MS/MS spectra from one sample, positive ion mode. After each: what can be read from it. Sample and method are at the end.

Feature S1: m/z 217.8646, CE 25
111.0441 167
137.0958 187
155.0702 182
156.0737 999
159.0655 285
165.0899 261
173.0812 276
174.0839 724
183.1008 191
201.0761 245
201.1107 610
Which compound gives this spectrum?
No confident match or formula. Observed at 639 s.

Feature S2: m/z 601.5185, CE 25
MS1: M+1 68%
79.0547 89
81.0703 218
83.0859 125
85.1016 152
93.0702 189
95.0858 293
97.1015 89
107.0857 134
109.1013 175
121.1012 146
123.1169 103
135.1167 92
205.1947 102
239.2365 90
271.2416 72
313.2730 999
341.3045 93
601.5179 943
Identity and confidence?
Best ion formula, uncertain: C39H69O4+. Observed at 640 s.
Fragment ions: 601.5179: C39H69O4+ (precursor); 341.3045: C21H41O3+; 313.2730: C19H37O3+; 271.2416: C20H31+; 239.2365: C16H31O+; 205.1947: C15H25+; 135.1167: C10H15+; 123.1169: C9H15+; 121.1012: C9H13+; 109.1013: C8H13+; 107.0857: C8H11+; 97.1015: C7H13+; 95.0858: C7H11+; 93.0702: C7H9+; 85.1016: C6H13+; 83.0859: C6H11+; 81.0703: C6H9+; 79.0547: C6H7+

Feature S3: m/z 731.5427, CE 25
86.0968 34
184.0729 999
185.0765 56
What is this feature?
The ion is C40H77NO8P+. Likely class: Glycerophospholipids. What was isolated is the M+1 isotope of that ion. The spectrum may be mixed. Observed at 632 s.

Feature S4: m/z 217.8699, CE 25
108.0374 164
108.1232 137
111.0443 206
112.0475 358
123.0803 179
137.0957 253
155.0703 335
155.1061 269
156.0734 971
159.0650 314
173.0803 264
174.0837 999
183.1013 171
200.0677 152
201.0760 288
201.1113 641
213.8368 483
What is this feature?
No confident match or formula. Observed at 637 s.

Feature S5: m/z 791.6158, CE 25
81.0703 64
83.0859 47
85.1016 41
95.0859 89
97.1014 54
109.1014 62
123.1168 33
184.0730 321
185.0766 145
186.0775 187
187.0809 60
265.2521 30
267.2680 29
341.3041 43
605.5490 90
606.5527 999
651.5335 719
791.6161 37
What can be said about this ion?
Small ions: 109.1014 C8H13+, 97.1014 C7H13+, 95.0859 C7H11+, 81.0703 C6H9+. The spectrum may be mixed. Observed at 639 s.

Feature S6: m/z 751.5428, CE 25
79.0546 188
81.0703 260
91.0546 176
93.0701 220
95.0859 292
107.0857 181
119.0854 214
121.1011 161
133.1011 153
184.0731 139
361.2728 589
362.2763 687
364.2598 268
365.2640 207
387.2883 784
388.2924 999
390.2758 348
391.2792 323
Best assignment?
The ion is C43H77NO7P+. What was isolated is the M+1 isotope of that ion. Observed at 636 s.

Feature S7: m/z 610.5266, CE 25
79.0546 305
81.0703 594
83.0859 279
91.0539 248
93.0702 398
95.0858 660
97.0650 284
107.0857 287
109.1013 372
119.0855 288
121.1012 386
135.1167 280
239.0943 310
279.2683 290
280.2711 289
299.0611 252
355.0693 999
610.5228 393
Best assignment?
Small ions: 135.1167 C10H15+, 121.1012 C9H13+, 119.0855 C9H11+, 109.1013 C8H13+, 107.0857 C8H11+, 97.0650 C6H9O+, 95.0858 C7H11+, 93.0702 C7H9+, 91.0539 C7H7+, 83.0859 C6H11+, 81.0703 C6H9+, 79.0546 C6H7+. Observed at 630 s.

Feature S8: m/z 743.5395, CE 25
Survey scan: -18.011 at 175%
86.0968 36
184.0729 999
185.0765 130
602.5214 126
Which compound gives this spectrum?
Best ion formula, uncertain: C41H77NO8P+. What was isolated is the M+1 isotope of that ion. Observed at 630 s.

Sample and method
Organism or sample type: Homo sapiens
Mass spectrometer: ABI Sciex 6600 TripleTOF
This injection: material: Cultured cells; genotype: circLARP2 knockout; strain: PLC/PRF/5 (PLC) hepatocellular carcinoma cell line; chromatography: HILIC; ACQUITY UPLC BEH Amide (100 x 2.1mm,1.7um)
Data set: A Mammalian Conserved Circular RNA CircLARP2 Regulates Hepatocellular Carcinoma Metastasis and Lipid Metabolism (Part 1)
